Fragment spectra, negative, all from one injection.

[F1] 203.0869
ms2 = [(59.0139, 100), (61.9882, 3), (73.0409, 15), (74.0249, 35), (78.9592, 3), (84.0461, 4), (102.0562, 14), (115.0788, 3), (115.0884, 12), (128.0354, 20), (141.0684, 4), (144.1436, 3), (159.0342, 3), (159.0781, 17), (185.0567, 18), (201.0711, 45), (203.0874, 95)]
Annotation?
Low-mass fragments fit 102.0562 C4H8NO2-, 74.0249 C2H4NO2-, 73.0409 C2H5N2O-, 59.0139 C2H3O2-. Often a marker: 74.0249 (glycinate); isomers are possible. The spectrum may be mixed. RT = 364 s CE 40.

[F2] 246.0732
ms2 = [(71.0138, 31, "C3H3O2-"), (73.0408, 7, "C2H5N2O-"), (74.0247, 7, "C2H4NO2-"), (78.9590, 41), (82.8830, 3), (87.0565, 7, "C3H7N2O-"), (88.0404, 32, "C3H6NO2-"), (101.0722, 12, "C4H9N2O-"), (112.0519, 14, "C4H6N3O-"), (113.0358, 9, "C4H5N2O2-"), (115.0038, 25, "C4H3O4-"), (130.0622, 100, "C4H8N3O2-"), (131.0461, 45, "C4H7N2O3-"), (132.0306, 12, "C4H6NO4-"), (156.9363, 9), (201.0712, 29), (202.0788, 97), (203.0871, 60), (246.0729, 31, "C8H12N3O6- (precursor)")]
Annotation?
Ion C8H12N3O6-, likely [M-H]- of C8H13N3O6; structure open. RT = 362 s CE 40.
Structure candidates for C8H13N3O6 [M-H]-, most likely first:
Asn-Asp, NC(=O)CC(N)C(=O)NC(CC(=O)O)C(=O)O (0.34)
Gly-Gly-Asp, NCC(=O)NCC(=O)NC(CC(=O)O)C(=O)O (0.20)
not listed (0.46)

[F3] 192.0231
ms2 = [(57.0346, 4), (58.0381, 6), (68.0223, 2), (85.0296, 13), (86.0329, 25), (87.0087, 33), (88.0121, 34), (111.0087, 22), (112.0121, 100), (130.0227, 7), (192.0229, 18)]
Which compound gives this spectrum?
Ion formula C6H7O7-; adduct and structure open. The selected precursor is its M+1 isotope peak. RT = 361 s CE 40.

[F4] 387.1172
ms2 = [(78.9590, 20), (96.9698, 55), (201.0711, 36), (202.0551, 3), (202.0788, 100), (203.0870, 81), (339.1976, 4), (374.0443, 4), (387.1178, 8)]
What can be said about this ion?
Candidate ion formulas, none certain: C12H24N2O10P- 0.84. Assuming C12H24N2O10P-: fragment formulas: 96.9698 H2O4P-, 78.9590 O3P-. RT = 361 s CE 40.

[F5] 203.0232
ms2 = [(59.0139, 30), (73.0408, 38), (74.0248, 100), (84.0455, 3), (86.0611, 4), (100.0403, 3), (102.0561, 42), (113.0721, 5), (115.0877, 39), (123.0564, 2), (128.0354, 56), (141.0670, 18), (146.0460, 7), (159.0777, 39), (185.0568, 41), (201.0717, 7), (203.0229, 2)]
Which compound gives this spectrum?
Low-mass fragments fit 128.0354 C5H6NO3-, 102.0561 C4H8NO2-, 74.0248 C2H4NO2-, 73.0408 C2H5N2O-, 59.0139 C2H3O2-. Often a marker: 74.0248 (glycinate); isomers are possible. The spectrum may be mixed. RT = 362 s CE 40.

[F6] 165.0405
ms2 = [(59.0140, 16, "C2H3O2-"), (72.9663, 7), (75.0088, 100, "C2H3O3- (loss of C3H6O3)"), (121.0295, 84), (129.0189, 8, "C5H5O4- (loss of 2 H2O)"), (137.0828, 8), (147.0300, 10, "C5H7O5- (loss of H2O)"), (149.0099, 9, "C4H5O6- (loss of CH4)"), (165.0409, 59, "C5H9O6- (precursor)")]
Which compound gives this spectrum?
Tentatively Xylonic acid, O=C(O)C(O)C(O)C(O)CO (C5H10O6, [M-H]-). RT = 362 s CE 40.
Structure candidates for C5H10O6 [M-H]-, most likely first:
Xylonic acid, O=C(O)C(O)C(O)C(O)CO (0.69)
not listed (0.31)

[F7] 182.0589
ms2 = [(59.5985, 6), (61.9883, 15), (78.9590, 100, "O3P-")]
Best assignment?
Tentative composition C5H13NO4P-. This ion alone may not settle the call. RT = 361 s CE 50.

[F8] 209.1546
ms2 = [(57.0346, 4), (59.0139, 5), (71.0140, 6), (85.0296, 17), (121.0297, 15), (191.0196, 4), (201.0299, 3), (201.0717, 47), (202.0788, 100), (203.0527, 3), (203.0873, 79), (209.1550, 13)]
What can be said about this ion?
Low-mass fragments fit 85.0296 C4H5O2-, 71.0140 C3H3O2-. The spectrum may be mixed. RT = 364 s CE 40.

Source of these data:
Instrument: Thermo Orbitrap Exploris 120
This injection: run type: pooled QC; material: Tumor cells; chromatography: HILIC; Atlantis Premier BEH Z-HILIC Column (2.1 × 100 mm, 1.7 μm)
Dataset: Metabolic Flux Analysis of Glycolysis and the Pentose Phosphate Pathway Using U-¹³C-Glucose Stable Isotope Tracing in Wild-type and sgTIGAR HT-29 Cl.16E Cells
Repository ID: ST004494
